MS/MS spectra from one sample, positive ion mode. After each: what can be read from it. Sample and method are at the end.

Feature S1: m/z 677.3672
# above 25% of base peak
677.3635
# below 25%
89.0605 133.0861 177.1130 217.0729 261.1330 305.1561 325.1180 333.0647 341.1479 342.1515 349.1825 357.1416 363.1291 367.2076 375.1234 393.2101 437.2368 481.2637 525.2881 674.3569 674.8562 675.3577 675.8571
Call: By mass alone: 133.0861 C6H13O3+, 89.0605 C4H9O2+. Formula: undetermined. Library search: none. RT = 268 s

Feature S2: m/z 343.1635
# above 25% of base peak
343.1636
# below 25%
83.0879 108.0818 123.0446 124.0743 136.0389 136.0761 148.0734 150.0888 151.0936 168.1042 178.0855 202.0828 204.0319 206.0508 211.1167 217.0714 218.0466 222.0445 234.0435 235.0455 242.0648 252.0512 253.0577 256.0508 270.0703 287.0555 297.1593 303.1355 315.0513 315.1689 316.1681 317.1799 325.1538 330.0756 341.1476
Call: Best ion formula, uncertain: C17H24N2NaO4+. This scan alone may not settle the call. RT = 273 s

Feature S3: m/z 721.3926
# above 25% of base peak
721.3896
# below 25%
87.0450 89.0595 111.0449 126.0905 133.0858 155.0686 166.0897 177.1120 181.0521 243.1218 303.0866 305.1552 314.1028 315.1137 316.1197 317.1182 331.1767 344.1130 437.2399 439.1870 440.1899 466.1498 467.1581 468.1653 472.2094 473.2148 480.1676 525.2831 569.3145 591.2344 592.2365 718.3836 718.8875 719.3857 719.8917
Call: By mass alone: 111.0449 C6H7O2+, 89.0595 C4H9O2+. Formula: undetermined. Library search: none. RT = 274 s

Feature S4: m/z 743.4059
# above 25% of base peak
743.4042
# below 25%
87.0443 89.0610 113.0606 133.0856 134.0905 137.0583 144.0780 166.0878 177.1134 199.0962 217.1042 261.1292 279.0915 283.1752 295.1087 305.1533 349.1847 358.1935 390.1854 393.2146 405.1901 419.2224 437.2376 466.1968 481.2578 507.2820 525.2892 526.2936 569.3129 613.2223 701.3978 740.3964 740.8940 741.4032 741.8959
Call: By mass alone: 113.0606 C6H9O2+, 87.0443 C4H7O2+. Formula: undetermined. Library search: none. RT = 276 s

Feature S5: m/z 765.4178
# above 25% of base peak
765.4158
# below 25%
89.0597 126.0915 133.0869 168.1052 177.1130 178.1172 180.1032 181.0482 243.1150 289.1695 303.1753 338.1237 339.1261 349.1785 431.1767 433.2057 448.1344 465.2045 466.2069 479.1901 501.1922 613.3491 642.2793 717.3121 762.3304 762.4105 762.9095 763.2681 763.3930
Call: By mass alone: 133.0869 C6H13O3+, 126.0915 C7H12NO+, 89.0597 C4H9O2+. Formula: undetermined. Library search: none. RT = 278 s

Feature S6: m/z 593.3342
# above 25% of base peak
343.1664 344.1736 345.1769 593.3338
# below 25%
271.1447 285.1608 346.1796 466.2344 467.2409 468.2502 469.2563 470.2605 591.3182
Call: Ion C33H45N4O6+, likely [M+H]+ of C33H44N4O6; structure open. (p = 0.88). RT = 280 s.
Chance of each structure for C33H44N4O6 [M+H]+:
  CCC1=C(C)C(=O)NC1CC1=NC(=Cc2[nH]c(CC3NC(=O)C(CC)C3C)c(C)c2CCC(=O)O)C(CCC(=O)O)=C1C (in silico): 0.12
  CCC=C(C)C(Cc1[nH]c(C=C2N=C(CC3NC(=O)C(C)=C3CC)C(C)=C2CCC(=O)O)c(CCC(=O)O)c1C)NC=O: 0.04
  none of these: 0.84
Fragment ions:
  593.3338 C33H45N4O6+ precursor
  468.2502 C26H34N3O5+
  466.2344 C26H32N3O5+
  344.1736 C19H24N2O4+•
  343.1664 C19H23N2O4+

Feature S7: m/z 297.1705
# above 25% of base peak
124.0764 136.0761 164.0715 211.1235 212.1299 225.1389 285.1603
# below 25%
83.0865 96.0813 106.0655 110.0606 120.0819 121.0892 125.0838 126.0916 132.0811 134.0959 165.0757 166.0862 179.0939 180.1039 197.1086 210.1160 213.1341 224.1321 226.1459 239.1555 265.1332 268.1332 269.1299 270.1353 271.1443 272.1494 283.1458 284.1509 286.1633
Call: By mass alone: 136.0761 C8H10NO+, 126.0916 C7H12NO+, 124.0764 C7H10NO+, 110.0606 C6H8NO+, 96.0813 C6H10N+. Formula: undetermined. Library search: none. RT = 281 s

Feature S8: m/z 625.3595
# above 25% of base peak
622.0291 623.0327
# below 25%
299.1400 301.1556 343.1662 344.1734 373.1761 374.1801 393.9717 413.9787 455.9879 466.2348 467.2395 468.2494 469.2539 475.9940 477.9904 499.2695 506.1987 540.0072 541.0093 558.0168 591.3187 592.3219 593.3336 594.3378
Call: Ion formula C34H49N4O7+; adduct and structure open. This scan alone may not settle the call. Some main peaks are unassigned, so the spectrum may be mixed. RT = 281 s

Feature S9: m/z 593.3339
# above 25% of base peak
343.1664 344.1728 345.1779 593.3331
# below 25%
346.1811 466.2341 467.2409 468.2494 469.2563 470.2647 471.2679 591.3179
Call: Ion C33H45N4O6+, likely [M+H]+ of C33H44N4O6; structure open. RT = 282 s

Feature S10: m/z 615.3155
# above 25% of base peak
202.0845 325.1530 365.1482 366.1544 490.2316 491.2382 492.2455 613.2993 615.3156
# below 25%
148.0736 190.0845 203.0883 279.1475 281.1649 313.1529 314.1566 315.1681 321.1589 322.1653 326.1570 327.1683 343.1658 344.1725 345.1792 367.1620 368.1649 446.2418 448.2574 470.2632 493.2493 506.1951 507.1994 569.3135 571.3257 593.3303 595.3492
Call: Tentatively Urobilinogen, CCC1=C(C)C(Cc2[nH]c(Cc3[nH]c(CC4NC(=O)C(C)=C4CC)c(C)c3CCC(=O)O)c(CCC(=O)O)c2C)NC1=O (C33H44N4O6, [M+Na]+). (p = 0.62). RT = 282 s.
Chance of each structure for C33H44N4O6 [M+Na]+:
  Urobilinogen, CCC1=C(C)C(Cc2[nH]c(Cc3[nH]c(CC4NC(=O)C(C)=C4CC)c(C)c3CCC(=O)O)c(CCC(=O)O)c2C)NC1=O: 0.62
  CCC1=C(C)C(Cc2[nH]c(Cc3[nH]c(CC4NC(=O)C(CC)=C4C)c(C)c3CCC(=O)O)c(CCC(=O)O)c2C)NC1=O: 0.05
  none of these: 0.33
Fragment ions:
  615.3156 C33H44N4NaO6+ precursor
  490.2316 C26H33N3NaO5+
  470.2632 C24H37N3NaO5+
  446.2418 C25H33N3NaO3+
  367.1620 C16H23N4O6+
  365.1482 C19H22N2NaO4+
  343.1658 C19H23N2O4+
  325.1530 C17H22N2NaO3+
  322.1653 C17H24NO5+
  321.1589 C18H22N2NaO2+
  313.1529 C16H22N2NaO3+
  281.1649 C18H21N2O+
  279.1475 C16H20N2NaO+
  202.0845 C10H13NNaO2+
  190.0845 C9H13NNaO2+
  148.0736 C7H11NNaO+

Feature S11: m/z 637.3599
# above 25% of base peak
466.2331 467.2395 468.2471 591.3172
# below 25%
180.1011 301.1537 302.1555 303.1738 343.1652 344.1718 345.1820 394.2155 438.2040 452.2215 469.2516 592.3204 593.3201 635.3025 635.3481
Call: Best ion formula, uncertain: C35H49N4O7+. RT = 287 s

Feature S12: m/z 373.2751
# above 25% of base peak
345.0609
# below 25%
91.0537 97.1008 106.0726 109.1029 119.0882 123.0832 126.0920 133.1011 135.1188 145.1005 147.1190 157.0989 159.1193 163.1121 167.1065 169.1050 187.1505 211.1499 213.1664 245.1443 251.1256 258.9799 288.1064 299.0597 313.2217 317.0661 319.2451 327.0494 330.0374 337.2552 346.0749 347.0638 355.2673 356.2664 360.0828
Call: By mass alone: 163.1121 C11H15O+, 133.1011 C10H13+. Formula: undetermined. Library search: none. RT = 292 s

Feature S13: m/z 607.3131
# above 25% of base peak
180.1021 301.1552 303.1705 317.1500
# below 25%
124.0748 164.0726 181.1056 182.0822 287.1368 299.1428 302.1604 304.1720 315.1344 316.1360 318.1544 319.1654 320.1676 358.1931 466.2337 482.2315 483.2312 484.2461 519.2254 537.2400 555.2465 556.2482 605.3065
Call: Ion C33H43N4O7+, likely [M+H]+ of C33H42N4O7; structure open. Likely class: Tetrapyrroles and derivatives. (p = 0.73). RT = 295 s.
Fragment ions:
  484.2461 C26H34N3O6+
  319.1654 C17H23N2O4+
  317.1500 C17H21N2O4+
  315.1344 C17H19N2O4+
  303.1705 C17H23N2O3+
  301.1552 C17H21N2O3+
  287.1368 C11H19N4O5+
  180.1021 C10H14NO2+

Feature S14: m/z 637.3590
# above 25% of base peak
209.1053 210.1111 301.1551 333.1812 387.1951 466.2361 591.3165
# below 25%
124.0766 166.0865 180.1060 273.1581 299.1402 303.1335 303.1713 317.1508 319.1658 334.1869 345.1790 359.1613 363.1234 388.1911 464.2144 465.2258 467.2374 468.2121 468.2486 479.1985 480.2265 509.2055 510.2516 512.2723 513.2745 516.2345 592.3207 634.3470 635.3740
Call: Losses from the precursor: C2H6O to 591.3165. By mass alone: 124.0766 C7H10NO+. Formula: undetermined. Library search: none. RT = 296 s

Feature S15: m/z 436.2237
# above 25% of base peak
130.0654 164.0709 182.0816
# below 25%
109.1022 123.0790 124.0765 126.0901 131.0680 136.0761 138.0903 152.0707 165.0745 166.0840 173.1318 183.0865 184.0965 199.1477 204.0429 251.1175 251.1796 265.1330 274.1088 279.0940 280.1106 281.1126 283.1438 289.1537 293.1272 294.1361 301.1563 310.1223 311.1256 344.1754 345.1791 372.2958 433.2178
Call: Best ion formula, uncertain: C25H30N3O4+. (p = 0.66). RT = 297 s.
Fragment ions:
  301.1563 C17H21N2O3+
  182.0816 C9H12NO3+
  164.0709 C9H10NO2+
  152.0707 C8H10NO2+
  136.0761 C8H10NO+
  130.0654 C9H8N+
  124.0765 C7H10NO+

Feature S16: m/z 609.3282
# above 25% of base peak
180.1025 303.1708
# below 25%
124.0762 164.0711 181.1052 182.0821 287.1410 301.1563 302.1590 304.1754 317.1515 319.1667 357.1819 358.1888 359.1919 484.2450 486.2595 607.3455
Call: Ion C33H45N4O7+, likely [M+H]+ of C33H44N4O7; structure open. (p = 0.85). RT = 300 s.
Chance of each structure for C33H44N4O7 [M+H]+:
  CCC1=C(C)C(Cc2[nH]c(Cc3[nH]c(CC4NC(=O)C(C)=C4CCO)c(C)c3CCC(=O)O)c(CCC(=O)O)c2C)NC1=O: 0.30
  CC=C1C(=O)NC(Cc2[nH]c(Cc3[nH]c(=CC4NC(=O)C(C)C4CC)c(=CO)c3CCC(=O)O)c(CCC(=O)O)c2C)C1C: 0.04
  CCC1C(=O)NC(Cc2[nH]c(Cc3[nH]c(C=C4NC(=O)C(C)C4CC)c(C)c3CCC(=O)O)c(CCC(=O)O)c2C)C1=CO: 0.04
  none of these: 0.62
Fragment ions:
  484.2450 C26H34N3O6+
  358.1888 C20H26N2O4+•
  357.1819 C20H25N2O4+
  319.1667 C17H23N2O4+
  317.1515 C17H21N2O4+
  303.1708 C17H23N2O3+
  301.1563 C17H21N2O3+
  180.1025 C10H14NO2+
  124.0762 C7H10NO+

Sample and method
Organism or sample type: Homo sapiens
Acquired on: maXis
Preparation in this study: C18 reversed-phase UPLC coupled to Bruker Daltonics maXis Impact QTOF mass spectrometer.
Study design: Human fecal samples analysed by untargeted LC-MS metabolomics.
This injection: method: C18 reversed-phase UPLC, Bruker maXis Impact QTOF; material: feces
Study: ONR - Human- QTOF
